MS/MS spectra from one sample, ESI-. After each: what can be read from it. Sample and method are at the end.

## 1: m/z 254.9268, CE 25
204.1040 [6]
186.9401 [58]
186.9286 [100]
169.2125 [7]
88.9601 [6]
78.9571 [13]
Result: Reads as inorganic or metal-containing ion. Confidence 0.80. The spectrum may be mixed. Retention 1253 s.

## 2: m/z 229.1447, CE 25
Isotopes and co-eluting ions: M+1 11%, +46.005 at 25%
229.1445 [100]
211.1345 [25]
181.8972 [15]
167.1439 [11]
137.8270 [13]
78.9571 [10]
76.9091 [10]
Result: Ion formula C12H21O4-; adduct and structure open. This scan alone may not settle the call. Retention 1253 s.

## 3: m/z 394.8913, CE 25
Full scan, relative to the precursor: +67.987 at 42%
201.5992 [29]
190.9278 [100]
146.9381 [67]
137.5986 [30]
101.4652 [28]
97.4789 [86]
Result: Reads as inorganic or metal-containing ion. This scan alone may not settle the call. Confidence 0.78. Retention 1254 s.

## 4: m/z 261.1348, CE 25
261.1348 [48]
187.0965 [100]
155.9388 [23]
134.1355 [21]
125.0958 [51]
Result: Ion formula probably C12H21O6-. This scan alone may not settle the call. Confidence 0.88. The spectrum may be mixed. Retention 1254 s.
Assigned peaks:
  261.1348 = precursor
  187.0965 = C9H15O4- (C3H6O2 lost)

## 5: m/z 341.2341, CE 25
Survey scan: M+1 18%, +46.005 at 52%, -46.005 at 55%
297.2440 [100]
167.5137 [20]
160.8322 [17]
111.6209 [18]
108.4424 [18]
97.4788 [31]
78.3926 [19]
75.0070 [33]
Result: Ion formula C19H33O5-; adduct and structure open. This scan alone may not settle the call. Some main peaks are unassigned, so the spectrum may be mixed. Retention 1255 s.

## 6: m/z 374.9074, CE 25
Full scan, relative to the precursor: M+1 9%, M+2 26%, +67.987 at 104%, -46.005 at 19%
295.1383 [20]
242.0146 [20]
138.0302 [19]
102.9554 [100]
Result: Likely salt cluster ion: C5H5O10ClNa5-. This scan alone may not settle the call. Confidence 0.95. Retention 1256 s.

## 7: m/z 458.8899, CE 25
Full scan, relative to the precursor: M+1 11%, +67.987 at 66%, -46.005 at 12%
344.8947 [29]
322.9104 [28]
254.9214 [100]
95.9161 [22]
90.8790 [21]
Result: Reads as inorganic or metal-containing ion. Confidence 0.80. Retention 1256 s.

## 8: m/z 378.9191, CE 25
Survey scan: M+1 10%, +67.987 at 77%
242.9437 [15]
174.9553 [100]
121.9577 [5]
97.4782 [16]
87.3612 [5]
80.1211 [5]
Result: Reads as inorganic or metal-containing ion. This scan alone may not settle the call. Confidence 0.78. Retention 1257 s.

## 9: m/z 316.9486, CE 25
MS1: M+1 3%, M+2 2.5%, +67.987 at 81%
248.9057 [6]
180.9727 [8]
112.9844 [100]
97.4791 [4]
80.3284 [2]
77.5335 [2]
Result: Reads as inorganic or metal-containing ion. Confidence 0.80. Retention 1258 s.

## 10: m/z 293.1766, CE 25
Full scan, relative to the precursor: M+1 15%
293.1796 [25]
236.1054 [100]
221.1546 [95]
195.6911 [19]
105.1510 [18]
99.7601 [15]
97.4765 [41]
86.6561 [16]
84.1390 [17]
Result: Likely formula C17H26O4 ([M-H]-, ion C17H25O4-). Confidence 0.96. Retention 1259 s.
Assigned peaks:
  236.1054 = C13H16O4-•
  221.1546 = C14H21O2- (C3H4O2 lost)

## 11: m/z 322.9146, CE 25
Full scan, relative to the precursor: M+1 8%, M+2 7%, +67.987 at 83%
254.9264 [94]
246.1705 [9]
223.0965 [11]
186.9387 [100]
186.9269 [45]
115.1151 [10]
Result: Likely salt cluster ion: C2H6O7F3Na2K2-. This scan alone may not settle the call. Confidence 0.95. Retention 1259 s.

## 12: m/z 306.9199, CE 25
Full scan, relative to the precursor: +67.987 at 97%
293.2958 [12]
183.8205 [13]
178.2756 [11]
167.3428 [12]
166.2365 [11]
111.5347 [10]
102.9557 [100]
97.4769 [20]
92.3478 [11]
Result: Likely salt cluster ion: C4H4O8ClNa4-. This scan alone may not settle the call. Confidence 0.95. Retention 1260 s.

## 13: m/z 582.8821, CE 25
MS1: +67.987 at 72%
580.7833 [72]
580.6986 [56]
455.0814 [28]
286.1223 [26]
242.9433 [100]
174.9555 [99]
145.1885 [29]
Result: Reads as inorganic or metal-containing ion. Confidence 0.65. Retention 1264 s.

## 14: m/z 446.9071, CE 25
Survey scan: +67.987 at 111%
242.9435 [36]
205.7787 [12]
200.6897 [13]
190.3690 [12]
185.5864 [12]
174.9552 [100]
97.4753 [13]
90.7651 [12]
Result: Reads as inorganic or metal-containing ion. This scan alone may not settle the call. Confidence 0.78. Retention 1266 s.

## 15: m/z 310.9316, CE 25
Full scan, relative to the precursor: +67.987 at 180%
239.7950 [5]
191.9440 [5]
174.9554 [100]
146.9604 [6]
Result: Reads as inorganic or metal-containing ion. Confidence 0.65. Retention 1266 s.

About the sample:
Mass spectrometer: Thermo Q Exactive Orbitrap
Study design: Targeted lipidomics of RCC4 clear cell renal carcinoma cells comparing STBD1 knockdown with control shRNA cells. The study asks how STBD1 affects lipid composition and lipid droplet metabolism. Runs were acquired in positive and negative ion mode, with pooled QC runs.
This injection: run type: pooled QC; method: negative ion mode; material: Renal cancer cells (RCC4); sample source: Renal cancer cells (RCC4) Factor Value[Ion; chromatography: Reversed phase; ACQUITY UPLC CSH C18 (150 x 2.1mm,1.7um)
Study: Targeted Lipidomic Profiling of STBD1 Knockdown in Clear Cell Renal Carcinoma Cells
